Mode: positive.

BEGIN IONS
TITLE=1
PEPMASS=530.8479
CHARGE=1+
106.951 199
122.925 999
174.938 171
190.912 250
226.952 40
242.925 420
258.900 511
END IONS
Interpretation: Likely inorganic or metal-containing ion. (p = 0.80). Eluted at 1.8 min.

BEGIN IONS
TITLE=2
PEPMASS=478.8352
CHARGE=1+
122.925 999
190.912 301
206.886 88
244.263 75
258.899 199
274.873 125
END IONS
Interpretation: Likely inorganic or metal-containing ion. (p = 0.80). Eluted at 1.8 min.

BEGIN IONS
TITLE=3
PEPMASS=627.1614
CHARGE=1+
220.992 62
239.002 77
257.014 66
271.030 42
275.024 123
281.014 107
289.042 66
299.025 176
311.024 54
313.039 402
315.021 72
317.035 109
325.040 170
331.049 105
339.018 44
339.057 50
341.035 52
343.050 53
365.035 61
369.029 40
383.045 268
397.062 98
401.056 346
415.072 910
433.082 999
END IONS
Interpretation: Ranked ion formulas (unconfirmed): C24H35O17S+, score 0.27. Eluted at 1.9 min.

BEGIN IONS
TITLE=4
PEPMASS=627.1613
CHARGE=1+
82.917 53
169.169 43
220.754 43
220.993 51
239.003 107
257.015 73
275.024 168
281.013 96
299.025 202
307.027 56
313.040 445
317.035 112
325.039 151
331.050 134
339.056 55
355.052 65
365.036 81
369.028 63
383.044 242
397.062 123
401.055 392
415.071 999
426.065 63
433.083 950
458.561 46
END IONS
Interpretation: Ranked ion formulas (unconfirmed): C25H31N4O13S+, score 0.09. Eluted at 1.9 min.

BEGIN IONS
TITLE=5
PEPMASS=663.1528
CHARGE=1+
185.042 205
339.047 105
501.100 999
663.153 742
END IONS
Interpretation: Ion C28H32NaO17+, likely [M+Na]+ of C28H32O17; structure open. Class: Flavonoids. (p = 0.99). Eluted at 1.9 min.
Chance of each structure for C28H32O17 [M+Na]+: Isorhamnetin-3,7-di-O-glucoside, COc1cc(-c2oc3cc(OC4OC(CO)C(O)C(O)C4O)cc(O)c3c(=O)c2OC2OC(CO)C(O)C(O)C2O)ccc1O 18%; COc1cc(-c2oc3cc(O)cc(O)c3c(=O)c2OC2OC(CO)C(O)C(O)C2O)ccc1OC1OC(CO)C(O)C(O)C1O 10%; none of these 72%
Peak formulas, by exact mass: m/z 185.042 C6H10NaO5+; m/z 339.047 C16H12NaO7+; m/z 501.100 C22H22NaO12+; m/z 663.153 C28H32NaO17+ precursor

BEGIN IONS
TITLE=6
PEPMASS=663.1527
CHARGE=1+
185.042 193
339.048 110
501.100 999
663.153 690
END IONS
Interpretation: Ion C28H32NaO17+, likely [M+Na]+ of C28H32O17; structure open. Class: Flavonoids. (p = 0.99). Eluted at 2.0 min.
Chance of each structure for C28H32O17 [M+Na]+: Isorhamnetin-3,7-di-O-glucoside, COc1cc(-c2oc3cc(OC4OC(CO)C(O)C(O)C4O)cc(O)c3c(=O)c2OC2OC(CO)C(O)C(O)C2O)ccc1O 18%; COc1cc(-c2oc3cc(O)cc(O)c3c(=O)c2OC2OC(CO)C(O)C(O)C2O)ccc1OC1OC(CO)C(O)C(O)C1O 10%; none of these 72%
Peak formulas, by exact mass: m/z 185.042 C6H10NaO5+; m/z 339.048 C16H12NaO7+; m/z 501.100 C22H22NaO12+; m/z 663.153 C28H32NaO17+ precursor

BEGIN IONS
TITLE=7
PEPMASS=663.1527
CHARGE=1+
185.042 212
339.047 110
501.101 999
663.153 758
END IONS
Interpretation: Ion C28H32NaO17+, likely [M+Na]+ of C28H32O17; structure open. Class: Flavonoids. (p = 0.99). Eluted at 2.0 min.
Chance of each structure for C28H32O17 [M+Na]+: Isorhamnetin-3,7-di-O-glucoside, COc1cc(-c2oc3cc(OC4OC(CO)C(O)C(O)C4O)cc(O)c3c(=O)c2OC2OC(CO)C(O)C(O)C2O)ccc1O 18%; COc1cc(-c2oc3cc(O)cc(O)c3c(=O)c2OC2OC(CO)C(O)C(O)C2O)ccc1OC1OC(CO)C(O)C(O)C1O 10%; none of these 72%
Peak formulas, by exact mass: m/z 185.042 C6H10NaO5+; m/z 339.047 C16H12NaO7+; m/z 501.101 C22H22NaO12+; m/z 663.153 C28H32NaO17+ precursor

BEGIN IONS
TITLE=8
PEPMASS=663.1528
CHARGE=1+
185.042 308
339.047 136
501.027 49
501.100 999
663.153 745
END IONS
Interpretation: Ion C28H32NaO17+, likely [M+Na]+ of C28H32O17; structure open. Class: Flavonoids. (p = 0.98). Eluted at 2.0 min.
Chance of each structure for C28H32O17 [M+Na]+: Isorhamnetin-3,7-di-O-glucoside, COc1cc(-c2oc3cc(OC4OC(CO)C(O)C(O)C4O)cc(O)c3c(=O)c2OC2OC(CO)C(O)C(O)C2O)ccc1O 18%; COc1cc(-c2oc3cc(O)cc(O)c3c(=O)c2OC2OC(CO)C(O)C(O)C2O)ccc1OC1OC(CO)C(O)C(O)C1O 10%; none of these 72%
Peak formulas, by exact mass: m/z 185.042 C6H10NaO5+; m/z 339.047 C16H12NaO7+; m/z 501.027 C20H14NaO14+; m/z 501.100 C22H22NaO12+; m/z 663.153 C28H32NaO17+ precursor

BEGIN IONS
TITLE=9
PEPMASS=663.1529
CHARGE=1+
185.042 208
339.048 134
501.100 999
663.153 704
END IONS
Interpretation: Ion C28H32NaO17+, likely [M+Na]+ of C28H32O17; structure open. Class: Flavonoids. (p = 0.99). Eluted at 2.0 min.
Chance of each structure for C28H32O17 [M+Na]+: Isorhamnetin-3,7-di-O-glucoside, COc1cc(-c2oc3cc(OC4OC(CO)C(O)C(O)C4O)cc(O)c3c(=O)c2OC2OC(CO)C(O)C(O)C2O)ccc1O 18%; COc1cc(-c2oc3cc(O)cc(O)c3c(=O)c2OC2OC(CO)C(O)C(O)C2O)ccc1OC1OC(CO)C(O)C(O)C1O 10%; none of these 72%
Peak formulas, by exact mass: m/z 185.042 C6H10NaO5+; m/z 339.048 C16H12NaO7+; m/z 501.100 C22H22NaO12+; m/z 663.153 C28H32NaO17+ precursor

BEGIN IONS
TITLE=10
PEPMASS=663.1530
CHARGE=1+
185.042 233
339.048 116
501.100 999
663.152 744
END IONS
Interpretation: Ion C28H32NaO17+, likely [M+Na]+ of C28H32O17; structure open. Class: Flavonoids. (p = 0.99). Eluted at 2.0 min.
Chance of each structure for C28H32O17 [M+Na]+: Isorhamnetin-3,7-di-O-glucoside, COc1cc(-c2oc3cc(OC4OC(CO)C(O)C(O)C4O)cc(O)c3c(=O)c2OC2OC(CO)C(O)C(O)C2O)ccc1O 18%; COc1cc(-c2oc3cc(O)cc(O)c3c(=O)c2OC2OC(CO)C(O)C(O)C2O)ccc1OC1OC(CO)C(O)C(O)C1O 10%; none of these 72%
Peak formulas, by exact mass: m/z 185.042 C6H10NaO5+; m/z 339.048 C16H12NaO7+; m/z 501.100 C22H22NaO12+; m/z 663.152 C28H32NaO17+ precursor

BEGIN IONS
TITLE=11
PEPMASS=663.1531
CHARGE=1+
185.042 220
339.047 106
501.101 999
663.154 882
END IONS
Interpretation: Ion C28H32NaO17+, likely [M+Na]+ of C28H32O17; structure open. Class: Flavonoids. (p = 0.99). Eluted at 2.0 min.
Chance of each structure for C28H32O17 [M+Na]+: Isorhamnetin-3,7-di-O-glucoside, COc1cc(-c2oc3cc(OC4OC(CO)C(O)C(O)C4O)cc(O)c3c(=O)c2OC2OC(CO)C(O)C(O)C2O)ccc1O 18%; COc1cc(-c2oc3cc(O)cc(O)c3c(=O)c2OC2OC(CO)C(O)C(O)C2O)ccc1OC1OC(CO)C(O)C(O)C1O 10%; none of these 72%
Peak formulas, by exact mass: m/z 185.042 C6H10NaO5+; m/z 339.047 C16H12NaO7+; m/z 501.101 C22H22NaO12+; m/z 663.154 C28H32NaO17+ precursor

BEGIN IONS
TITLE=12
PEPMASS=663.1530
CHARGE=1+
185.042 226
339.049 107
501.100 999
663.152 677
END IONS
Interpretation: Ion C28H32NaO17+, likely [M+Na]+ of C28H32O17; structure open. Class: Flavonoids. (p = 0.99). Eluted at 2.0 min.
Chance of each structure for C28H32O17 [M+Na]+: Isorhamnetin-3,7-di-O-glucoside, COc1cc(-c2oc3cc(OC4OC(CO)C(O)C(O)C4O)cc(O)c3c(=O)c2OC2OC(CO)C(O)C(O)C2O)ccc1O 18%; COc1cc(-c2oc3cc(O)cc(O)c3c(=O)c2OC2OC(CO)C(O)C(O)C2O)ccc1OC1OC(CO)C(O)C(O)C1O 10%; none of these 72%
Peak formulas, by exact mass: m/z 185.042 C6H10NaO5+; m/z 339.049 C16H12NaO7+; m/z 501.100 C22H22NaO12+; m/z 663.152 C28H32NaO17+ precursor

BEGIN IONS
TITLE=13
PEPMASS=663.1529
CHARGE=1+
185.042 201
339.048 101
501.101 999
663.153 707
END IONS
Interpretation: Ion C28H32NaO17+, likely [M+Na]+ of C28H32O17; structure open. Class: Flavonoids. (p = 0.99). Eluted at 2.0 min.
Chance of each structure for C28H32O17 [M+Na]+: Isorhamnetin-3,7-di-O-glucoside, COc1cc(-c2oc3cc(OC4OC(CO)C(O)C(O)C4O)cc(O)c3c(=O)c2OC2OC(CO)C(O)C(O)C2O)ccc1O 18%; COc1cc(-c2oc3cc(O)cc(O)c3c(=O)c2OC2OC(CO)C(O)C(O)C2O)ccc1OC1OC(CO)C(O)C(O)C1O 10%; none of these 72%
Peak formulas, by exact mass: m/z 185.042 C6H10NaO5+; m/z 339.048 C16H12NaO7+; m/z 501.101 C22H22NaO12+; m/z 663.153 C28H32NaO17+ precursor

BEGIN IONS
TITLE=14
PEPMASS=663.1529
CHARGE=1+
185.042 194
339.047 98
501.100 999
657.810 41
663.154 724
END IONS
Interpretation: Tentative composition C28H32NaO17+. (p = 0.83). Eluted at 2.1 min.
Peak formulas, by exact mass: m/z 185.042 C6H10NaO5+; m/z 339.047 C16H12NaO7+; m/z 501.100 C22H22NaO12+; m/z 663.154 C28H32NaO17+ precursor

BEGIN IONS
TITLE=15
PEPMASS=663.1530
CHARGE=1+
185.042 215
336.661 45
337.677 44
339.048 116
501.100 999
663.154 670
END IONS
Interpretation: Ion C28H32NaO17+, likely [M+Na]+ of C28H32O17; structure open. Class: Flavonoids. (p = 0.98). Eluted at 2.1 min.
Chance of each structure for C28H32O17 [M+Na]+: Isorhamnetin-3,7-di-O-glucoside, COc1cc(-c2oc3cc(OC4OC(CO)C(O)C(O)C4O)cc(O)c3c(=O)c2OC2OC(CO)C(O)C(O)C2O)ccc1O 18%; COc1cc(-c2oc3cc(O)cc(O)c3c(=O)c2OC2OC(CO)C(O)C(O)C2O)ccc1OC1OC(CO)C(O)C(O)C1O 10%; none of these 72%
Peak formulas, by exact mass: m/z 185.042 C6H10NaO5+; m/z 339.048 C16H12NaO7+; m/z 501.100 C22H22NaO12+; m/z 663.154 C28H32NaO17+ precursor

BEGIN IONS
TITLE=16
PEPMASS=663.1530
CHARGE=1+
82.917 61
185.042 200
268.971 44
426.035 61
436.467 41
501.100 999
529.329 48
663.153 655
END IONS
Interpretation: Tentative composition C28H32NaO17+. (p = 0.83). Eluted at 2.1 min.
Peak formulas, by exact mass: m/z 185.042 C6H10NaO5+; m/z 501.100 C22H22NaO12+; m/z 663.153 C28H32NaO17+ precursor

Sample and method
Species: Anthyllis vulneraria
Instrument: Orbitrap Fusion
Setting: botanical garden, adult live plants
Title: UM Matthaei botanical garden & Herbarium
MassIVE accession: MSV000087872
